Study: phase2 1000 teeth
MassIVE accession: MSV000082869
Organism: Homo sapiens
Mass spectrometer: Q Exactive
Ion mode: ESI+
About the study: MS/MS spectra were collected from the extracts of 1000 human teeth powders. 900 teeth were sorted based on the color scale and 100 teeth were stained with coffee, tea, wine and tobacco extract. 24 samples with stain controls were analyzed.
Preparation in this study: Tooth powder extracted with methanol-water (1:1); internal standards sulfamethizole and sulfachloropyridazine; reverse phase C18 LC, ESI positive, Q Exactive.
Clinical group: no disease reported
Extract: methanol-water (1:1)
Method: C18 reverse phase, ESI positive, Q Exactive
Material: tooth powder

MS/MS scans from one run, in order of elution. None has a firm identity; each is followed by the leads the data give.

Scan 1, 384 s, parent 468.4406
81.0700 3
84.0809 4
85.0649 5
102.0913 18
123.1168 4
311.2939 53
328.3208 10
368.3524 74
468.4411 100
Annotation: [M+H]+ of C29H57NO3; probably CCCCCCCCCCCCCCCCCC(=O)OCCN1C(C)(C)CC(O)CC1(C)C or a near isomer. Class: Fatty Acyls. Estimated probability 0.71.
Ranked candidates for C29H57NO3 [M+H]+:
  71% CCCCCCCCCCCCCCCCCC(=O)OCCN1C(C)(C)CC(O)CC1(C)C
  29% other
Fragment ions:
  81.0700 C6H9+
  84.0809 C5H10N+
  85.0649 C5H9O+
  102.0913 C5H12NO+
  123.1168 C9H15+
  311.2939 C20H39O2+
  328.3208 C20H42NO2+
  368.3524 C23H46NO2+
  468.4411 precursor

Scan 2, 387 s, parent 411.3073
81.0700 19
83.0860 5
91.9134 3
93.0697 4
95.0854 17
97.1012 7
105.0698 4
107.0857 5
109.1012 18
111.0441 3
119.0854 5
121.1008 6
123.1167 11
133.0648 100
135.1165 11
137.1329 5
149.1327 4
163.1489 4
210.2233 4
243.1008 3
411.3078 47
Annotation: Best ion formula, uncertain: C22H44NaO5+. This ion alone may not settle the call. Estimated probability 0.54.
Fragment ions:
  81.0700 C6H9+
  83.0860 C6H11+
  95.0854 C7H11+
  97.1012 C7H13+
  105.0698 C8H9+
  107.0857 C8H11+
  109.1012 C8H13+
  119.0854 C9H11+
  121.1008 C9H13+
  123.1167 C9H15+
  133.0648 C9H9O+
  135.1165 C10H15+
  137.1329 C10H17+
  149.1327 C11H17+
  411.3078 precursor

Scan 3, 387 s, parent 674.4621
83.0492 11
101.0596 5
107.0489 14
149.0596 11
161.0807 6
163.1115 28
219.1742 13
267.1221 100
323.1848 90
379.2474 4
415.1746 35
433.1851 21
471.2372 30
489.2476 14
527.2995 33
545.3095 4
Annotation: [M+NH4]+ of C39H60O8, probably CC(C)(C)c1cc(CCC(=O)OCC(CO)(CO)COC(=O)CCc2cc(C(C)(C)C)c(O)c(C(C)(C)C)c2)cc(C(C)(C)C)c1O. Class: Benzene and substituted derivatives. Estimated probability 0.77.
Ranked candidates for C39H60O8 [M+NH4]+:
  77% CC(C)(C)c1cc(CCC(=O)OCC(CO)(CO)COC(=O)CCc2cc(C(C)(C)C)c(O)c(C(C)(C)C)c2)cc(C(C)(C)C)c1O
  23% other
Fragment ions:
  83.0492 C5H7O+
  101.0596 C5H9O2+
  107.0489 C7H7O+ hydroxybenzyl
  149.0596 C9H9O2+
  161.0807 C7H13O4+
  163.1115 C11H15O+
  219.1742 C15H23O+ from *Cc1cc(C(C)(C)C)c(O)c(C(C)(C)C)c1
  267.1221 C14H19O5+
  323.1848 C18H27O5+
  379.2474 C22H35O5+
  433.1851 C23H29O8+
  489.2476 C27H37O8+
  545.3095 C31H45O8+

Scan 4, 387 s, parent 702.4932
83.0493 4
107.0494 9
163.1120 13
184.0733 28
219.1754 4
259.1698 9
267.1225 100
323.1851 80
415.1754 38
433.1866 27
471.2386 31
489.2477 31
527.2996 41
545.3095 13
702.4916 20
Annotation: Tentatively COCC(COC)(COC(=O)CCc1cc(C(C)(C)C)c(O)c(C(C)(C)C)c1)COC(=O)CCc1cc(C(C)(C)C)c(O)c(C(C)(C)C)c1 or a related isomer (C41H64O8, [M+NH4]+). Estimated probability 0.51.
Fragment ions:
  107.0494 C7H7O+
  163.1120 C11H15O+
  184.0733 C9H12O4+•
  259.1698 C17H23O2+
  267.1225 C14H19O5+
  323.1851 C18H27O5+
  433.1866 C23H29O8+
  489.2477 C27H37O8+
  545.3095 C31H45O8+
  702.4916 precursor

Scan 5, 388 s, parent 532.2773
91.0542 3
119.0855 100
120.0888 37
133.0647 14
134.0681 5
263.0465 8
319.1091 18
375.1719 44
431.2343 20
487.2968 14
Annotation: Low-mass fragments fit 119.0855 C9H11+. Formula candidates: C29H39N3NaO5+ 0.14.

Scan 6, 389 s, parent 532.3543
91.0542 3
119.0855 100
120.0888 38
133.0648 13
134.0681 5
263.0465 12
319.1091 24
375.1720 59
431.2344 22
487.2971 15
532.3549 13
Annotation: Neutral losses: C2H7N to 487.2971. Low-mass fragments fit 119.0855 C9H11+.

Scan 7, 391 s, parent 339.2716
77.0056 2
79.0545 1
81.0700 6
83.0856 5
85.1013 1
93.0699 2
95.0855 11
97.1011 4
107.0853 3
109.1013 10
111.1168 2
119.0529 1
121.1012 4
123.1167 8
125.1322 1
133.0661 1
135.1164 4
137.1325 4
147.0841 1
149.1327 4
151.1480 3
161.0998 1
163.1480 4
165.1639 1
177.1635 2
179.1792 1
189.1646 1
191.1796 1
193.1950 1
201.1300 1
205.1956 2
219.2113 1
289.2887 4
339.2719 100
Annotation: Formula candidates: C21H39OS+ 0.86. If C21H39OS+: fragment formulas: 289.2887 C21H37+, 219.2113 C16H27+, 205.1956 C15H25+, 201.1300 C11H21OS+, 193.1950 C14H25+, 191.1796 C14H23+, 189.1646 C14H21+, 179.1792 C13H23+, 177.1635 C13H21+, 165.1639 C12H21+, 163.1480 C12H19+, 161.0998 C8H17OS+, 151.1480 C11H19+, 149.1327 C11H17+, 147.0841 C7H15OS+, 137.1325 C10H17+, 135.1164 C10H15+, 125.1322 C9H17+, 123.1167 C9H15+, 121.1012 C9H13+, 119.0529 C5H11OS+, 111.1168 C8H15+, 109.1013 C8H13+, 107.0853 C8H11+, 97.1011 C7H13+, 95.0855 C7H11+, 93.0699 C7H9+, 85.1013 C6H13+, 83.0856 C6H11+, 81.0700 C6H9+, 79.0545 C6H7+, 77.0056 C2H5OS+.

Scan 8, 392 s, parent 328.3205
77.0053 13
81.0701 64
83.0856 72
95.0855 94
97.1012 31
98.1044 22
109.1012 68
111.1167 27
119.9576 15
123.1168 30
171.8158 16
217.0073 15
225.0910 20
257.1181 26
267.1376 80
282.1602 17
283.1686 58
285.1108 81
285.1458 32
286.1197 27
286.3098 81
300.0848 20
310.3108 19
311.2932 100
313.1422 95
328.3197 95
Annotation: Ion C20H42NO2+, likely [M+H]+ of C20H41NO2; structure open. Estimated probability 0.88.
Ranked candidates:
  10% NAE 18:0, CCCCCCCCCCCCCCCCCC(=O)NCCO as [M+H]+
  5% oleyl acetate, CCCCCCCCC=CCCCCCCCCOC(C)=O as [M+NH4]+
  85% other
Fragment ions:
  81.0701 C6H9+
  83.0856 C6H11+
  95.0855 C7H11+
  97.1012 C7H13+
  109.1012 C8H13+
  111.1167 C8H15+
  123.1168 C9H15+
  286.3098 C18H40NO+
  310.3108 C20H40NO+
  311.2932 C20H39O2+
  328.3197 precursor

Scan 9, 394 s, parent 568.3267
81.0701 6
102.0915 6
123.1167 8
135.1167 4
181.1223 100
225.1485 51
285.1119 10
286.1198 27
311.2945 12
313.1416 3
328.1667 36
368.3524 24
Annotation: Low-mass fragments fit 123.1167 C9H15+, 102.0915 C5H12NO+, 81.0701 C6H9+.

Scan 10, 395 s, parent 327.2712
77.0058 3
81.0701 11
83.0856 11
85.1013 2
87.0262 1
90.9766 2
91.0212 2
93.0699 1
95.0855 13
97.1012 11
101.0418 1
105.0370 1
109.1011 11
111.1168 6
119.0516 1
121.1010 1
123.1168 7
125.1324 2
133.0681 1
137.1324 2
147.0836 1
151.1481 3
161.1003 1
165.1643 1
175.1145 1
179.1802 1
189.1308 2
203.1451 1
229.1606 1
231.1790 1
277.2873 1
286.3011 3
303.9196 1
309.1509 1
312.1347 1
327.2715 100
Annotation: Best ion formula, uncertain: C20H39OS+. Estimated probability 0.59.
Fragment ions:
  77.0058 C2H5OS+
  81.0701 C6H9+
  83.0856 C6H11+
  85.1013 C6H13+
  87.0262 C4H7S+
  91.0212 C3H7OS+
  93.0699 C7H9+
  95.0855 C7H11+
  97.1012 C7H13+
  101.0418 C5H9S+
  105.0370 C4H9OS+
  109.1011 C8H13+
  111.1168 C8H15+
  119.0516 C5H11OS+
  121.1010 C9H13+
  123.1168 C9H15+
  125.1324 C9H17+
  133.0681 C6H13OS+
  137.1324 C10H17+
  147.0836 C7H15OS+
  151.1481 C11H19+
  161.1003 C8H17OS+
  165.1643 C12H21+
  175.1145 C9H19OS+
  179.1802 C13H23+
  189.1308 C10H21OS+
  327.2715 precursor

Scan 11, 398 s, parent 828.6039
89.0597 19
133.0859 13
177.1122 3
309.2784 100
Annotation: Tentatively CCCCCCCCC=CCCCCCCCC(=O)OCCOCCOCCOCCOCCOCCOCCOCCOCCOCCOCCOCCO or a related isomer (C42H82O14, [M+NH4]+). Estimated probability 0.68.
Ranked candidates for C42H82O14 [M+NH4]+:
  68% CCCCCCCCC=CCCCCCCCC(=O)OCCOCCOCCOCCOCCOCCOCCOCCOCCOCCOCCOCCO
  32% other
Fragment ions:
  89.0597 C4H9O2+
  133.0859 C6H13O3+
  309.2784 C20H37O2+

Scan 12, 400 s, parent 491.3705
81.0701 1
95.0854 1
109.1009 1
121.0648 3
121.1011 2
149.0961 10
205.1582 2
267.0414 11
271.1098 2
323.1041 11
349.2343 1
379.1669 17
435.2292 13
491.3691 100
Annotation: Best ion formula, uncertain: C28H52NaO5+. A better scan would help confirm this.

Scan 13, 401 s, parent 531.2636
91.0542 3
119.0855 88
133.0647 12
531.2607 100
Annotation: Formula candidates: C22H43O14+ 0.75. The first would be C22H42O14 as [M+H]+. If C22H43O14+: fragment formulas: 133.0647 C9H9O+, 119.0855 C9H11+.

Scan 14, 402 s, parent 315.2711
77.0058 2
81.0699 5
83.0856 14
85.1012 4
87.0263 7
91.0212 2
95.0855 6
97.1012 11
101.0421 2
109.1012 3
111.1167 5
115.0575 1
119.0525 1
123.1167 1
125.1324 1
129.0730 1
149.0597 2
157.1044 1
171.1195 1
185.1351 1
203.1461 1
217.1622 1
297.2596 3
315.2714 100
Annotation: Ion C19H39OS+, likely [M+H]+ of C19H38OS; structure open. Estimated probability 0.77.
Fragment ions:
  77.0058 C2H5OS+
  81.0699 C6H9+
  83.0856 C6H11+
  85.1012 C6H13+
  87.0263 C4H7S+
  91.0212 C3H7OS+
  95.0855 C7H11+
  97.1012 C7H13+
  101.0421 C5H9S+
  109.1012 C8H13+
  111.1167 C8H15+
  115.0575 C6H11S+
  119.0525 C5H11OS+
  123.1167 C9H15+
  125.1324 C9H17+
  129.0730 C7H13S+
  157.1044 C9H17S+
  171.1195 C10H19S+
  185.1351 C11H21S+
  203.1461 C11H23OS+
  217.1622 C12H25OS+
  297.2596 C19H37S+
  315.2714 precursor

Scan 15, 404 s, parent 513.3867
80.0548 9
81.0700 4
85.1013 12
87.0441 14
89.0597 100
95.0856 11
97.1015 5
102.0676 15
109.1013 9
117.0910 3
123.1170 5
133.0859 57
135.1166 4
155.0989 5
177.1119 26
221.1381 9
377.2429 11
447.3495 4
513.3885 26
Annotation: Low-mass fragments fit 133.0859 C6H13O3+, 123.1170 C9H15+, 109.1013 C8H13+, 95.0856 C7H11+, 89.0597 C4H9O2+, 87.0441 C4H7O2+, 85.1013 C6H13+.
